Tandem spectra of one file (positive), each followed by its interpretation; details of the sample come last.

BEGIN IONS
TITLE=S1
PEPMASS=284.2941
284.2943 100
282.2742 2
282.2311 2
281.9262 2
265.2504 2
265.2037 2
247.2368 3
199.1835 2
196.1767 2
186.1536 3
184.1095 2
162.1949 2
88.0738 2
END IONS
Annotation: Ion formula C18H38NO+; adduct and structure open. May be an in-source fragment. tR 495 s.

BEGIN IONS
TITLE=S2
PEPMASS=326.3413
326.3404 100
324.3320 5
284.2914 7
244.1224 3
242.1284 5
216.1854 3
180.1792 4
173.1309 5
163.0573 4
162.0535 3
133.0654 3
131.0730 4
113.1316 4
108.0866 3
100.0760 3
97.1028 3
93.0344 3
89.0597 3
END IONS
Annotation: Tentative composition C21H44NO+. tR 496 s.

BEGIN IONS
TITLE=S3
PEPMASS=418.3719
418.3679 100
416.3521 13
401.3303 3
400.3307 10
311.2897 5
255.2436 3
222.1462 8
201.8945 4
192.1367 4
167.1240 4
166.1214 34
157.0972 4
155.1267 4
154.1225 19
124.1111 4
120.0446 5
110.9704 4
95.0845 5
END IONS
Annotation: Fragments with one fitting formula: 154.1225 C9H16NO+, 124.1111 C8H14N+, 95.0845 C7H11+. tR 497 s.

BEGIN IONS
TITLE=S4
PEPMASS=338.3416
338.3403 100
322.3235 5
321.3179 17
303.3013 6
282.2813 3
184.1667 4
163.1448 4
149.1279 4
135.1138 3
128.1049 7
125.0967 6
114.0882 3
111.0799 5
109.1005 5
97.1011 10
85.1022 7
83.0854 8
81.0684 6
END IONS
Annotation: Ion formula C22H44NO+; adduct and structure open. This scan alone may not settle the call. tR 499 s.

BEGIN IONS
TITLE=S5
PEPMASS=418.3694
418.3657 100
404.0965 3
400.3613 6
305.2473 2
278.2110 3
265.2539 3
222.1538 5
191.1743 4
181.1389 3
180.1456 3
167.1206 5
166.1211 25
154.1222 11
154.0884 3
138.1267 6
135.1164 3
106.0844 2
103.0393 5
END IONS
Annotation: Formula candidates: C27H48NO2+, score 0.74. If right, neutral C27H47NO2, [M+H]+. Under C27H48NO2+: peaks explained: 305.2473 C20H33O2+, 278.2110 C17H28NO2+, 166.1211 C10H16NO+, 154.1222 C9H16NO+, 138.1267 C9H16N+, 135.1164 C10H15+. tR 499 s.

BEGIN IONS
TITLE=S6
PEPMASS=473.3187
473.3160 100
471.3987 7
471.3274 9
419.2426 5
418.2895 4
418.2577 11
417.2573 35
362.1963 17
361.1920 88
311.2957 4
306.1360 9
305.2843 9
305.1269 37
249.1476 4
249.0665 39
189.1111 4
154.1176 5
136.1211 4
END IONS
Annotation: C29H46O3P+; most likely C29H45O3P as [M+H]+. No structure assigned. Class: Benzene and substituted derivatives. tR 501 s.
Annotated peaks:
  473.3160 precursor
  418.2577 C25H39O3P+•
  361.1920 C21H30O3P+ (C8H16 lost)
  306.1360 C17H23O3P+•
  305.1269 C17H22O3P+ (C12H24 lost)
Structure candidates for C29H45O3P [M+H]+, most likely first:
  CC(C)(C)c1ccc(OP(C)(=O)Oc2ccc(C(C)(C)C)cc2C(C)(C)C)c(C(C)(C)C)c1 0.25
  bis(2,4-ditert-butylphenyl) methyl phosphite, COP(Oc1ccc(C(C)(C)C)cc1C(C)(C)C)Oc1ccc(C(C)(C)C)cc1C(C)(C)C 0.14
  Cc1cc(C(C)(C)C)c(OP(O)Oc2ccc(C(C)(C)C)cc2C(C)(C)C)c(C(C)(C)C)c1 0.11
  other 0.50

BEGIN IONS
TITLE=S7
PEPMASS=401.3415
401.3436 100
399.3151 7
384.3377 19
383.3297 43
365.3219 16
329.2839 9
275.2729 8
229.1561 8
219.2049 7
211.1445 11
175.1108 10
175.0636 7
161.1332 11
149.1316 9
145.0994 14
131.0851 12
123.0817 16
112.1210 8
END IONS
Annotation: Mass differences fit H2O to 383.3297. Fragments with one fitting formula: 149.1316 C11H17+, 131.0851 C10H11+. tR 501 s.

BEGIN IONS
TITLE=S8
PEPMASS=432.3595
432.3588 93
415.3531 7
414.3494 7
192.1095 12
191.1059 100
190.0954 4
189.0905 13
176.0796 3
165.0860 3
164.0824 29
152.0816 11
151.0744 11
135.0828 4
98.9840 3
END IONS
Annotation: Formula candidates: C24H51NO3P+, score 0.26. tR 503 s.

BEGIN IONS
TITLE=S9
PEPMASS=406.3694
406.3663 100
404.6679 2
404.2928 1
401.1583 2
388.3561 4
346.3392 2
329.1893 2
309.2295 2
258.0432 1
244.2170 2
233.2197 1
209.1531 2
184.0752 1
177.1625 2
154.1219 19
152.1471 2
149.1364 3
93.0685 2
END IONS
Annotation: Tentative composition C26H48NO2+. This scan alone may not settle the call. tR 503 s.
Annotated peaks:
  406.3663 precursor
  388.3561 C26H46NO+ (H2O lost)
  244.2170 C18H28+•
  209.1531 C13H21O2+ (C13H27N lost)
  177.1625 C13H21+
  154.1219 C9H16NO+
  93.0685 C7H9+

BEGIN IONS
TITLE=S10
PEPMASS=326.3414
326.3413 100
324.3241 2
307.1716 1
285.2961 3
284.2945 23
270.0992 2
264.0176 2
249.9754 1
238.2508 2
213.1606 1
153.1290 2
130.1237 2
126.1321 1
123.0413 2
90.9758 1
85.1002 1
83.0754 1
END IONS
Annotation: Tentative composition C21H44NO+. tR 503 s.
Annotated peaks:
  326.3413 precursor
  284.2945 C18H38NO+ (C3H6 lost)
  238.2508 C16H32N+ (C5H12O lost)
  85.1002 C6H13+
Structure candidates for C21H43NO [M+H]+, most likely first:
  N-propan-2-yloctadecanamide, CCCCCCCCCCCCCCCCCC(=O)NC(C)C 0.14
  16-methyl-N-propan-2-ylheptadecanamide, CC(C)CCCCCCCCCCCCCCC(=O)NC(C)C 0.10
  other 0.76

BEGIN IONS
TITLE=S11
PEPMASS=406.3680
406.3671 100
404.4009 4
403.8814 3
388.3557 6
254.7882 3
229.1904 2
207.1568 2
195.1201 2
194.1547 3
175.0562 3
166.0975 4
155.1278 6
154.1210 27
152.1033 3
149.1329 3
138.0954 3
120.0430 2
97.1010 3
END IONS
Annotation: Tentative composition C26H48NO2+. tR 504 s.
Annotated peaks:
  406.3671 precursor
  388.3557 C26H46NO+ (H2O lost)
  166.0975 C10H14O2+•
  154.1210 C9H16NO+
  120.0430 C7H6NO+
  97.1010 C7H13+

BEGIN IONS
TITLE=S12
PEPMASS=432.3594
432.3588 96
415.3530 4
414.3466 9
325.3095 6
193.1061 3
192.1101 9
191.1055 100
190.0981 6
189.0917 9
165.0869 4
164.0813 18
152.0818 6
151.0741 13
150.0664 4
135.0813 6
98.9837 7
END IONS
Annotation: Formula candidates: C24H51NO3P+, score 0.19. tR 505 s.

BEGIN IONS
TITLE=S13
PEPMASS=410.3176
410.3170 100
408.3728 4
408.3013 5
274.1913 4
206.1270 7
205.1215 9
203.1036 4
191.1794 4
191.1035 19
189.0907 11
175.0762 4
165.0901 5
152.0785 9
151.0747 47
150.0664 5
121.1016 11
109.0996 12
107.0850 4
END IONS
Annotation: Fragments with one fitting formula: 107.0850 C8H11+. tR 507 s.

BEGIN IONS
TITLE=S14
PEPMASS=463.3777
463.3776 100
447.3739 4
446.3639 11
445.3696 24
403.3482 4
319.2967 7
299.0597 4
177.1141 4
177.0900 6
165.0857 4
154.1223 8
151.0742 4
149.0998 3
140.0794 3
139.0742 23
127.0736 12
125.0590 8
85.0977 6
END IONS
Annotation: Tentative composition C29H51O4+. tR 507 s.

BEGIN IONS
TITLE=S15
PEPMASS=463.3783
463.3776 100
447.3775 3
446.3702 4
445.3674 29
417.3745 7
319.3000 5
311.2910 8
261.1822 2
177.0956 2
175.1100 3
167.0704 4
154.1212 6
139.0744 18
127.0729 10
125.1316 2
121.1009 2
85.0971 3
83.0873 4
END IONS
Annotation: C29H51O4+; most likely C29H50O4 as [M+H]+. No structure assigned. This scan alone may not settle the call. tR 508 s.
Annotated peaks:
  463.3776 precursor
  445.3674 C29H49O3+ (H2O lost)
  311.2910 C20H39O2+ (C9H12O2 lost)
  261.1822 C17H25O2+
  175.1100 C12H15O+
  167.0704 C9H11O3+
  139.0744 C8H11O2+
  125.1316 C9H17+
  121.1009 C9H13+
Structure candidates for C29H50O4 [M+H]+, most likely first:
  CC(=O)C12OC(C)(CCCC(C)CCCC(C)CCCC(C)C)CCC1(O)C(=O)C(C)=C2C 0.16
  Alpha-Tocospiro A, CC(=O)C1(O)C(C)=C(C)C(=O)C12CCC(C)(CCCC(C)CCCC(C)CCCC(C)C)O2 0.11
  CC1=C2CCC(C)(CCCC(C)CCCC(C)CCCC(C)C)OC23OC3(C)C(C)(O)C1=O 0.06
  CC1=C(C)C(=O)C2(C)OC(C)(CCCC(C)CCCC(C)CCCC(C)C)CCC2(O)C1=O 0.05
  CC1=C(CCC(C)(O)CCCC(C)CCCC(C)CCCC(C)C)C(=O)C2(C)OC2(C)C1=O 0.03
  other 0.59

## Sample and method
Organism or sample type: Homo sapiens
Acquired on: maXis
Study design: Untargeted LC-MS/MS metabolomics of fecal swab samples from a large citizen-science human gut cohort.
Material: feces
Extract: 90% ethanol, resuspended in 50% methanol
Clinical group: unhealthy (not otherwise specified)
Data set: AmericanGut3K dataset
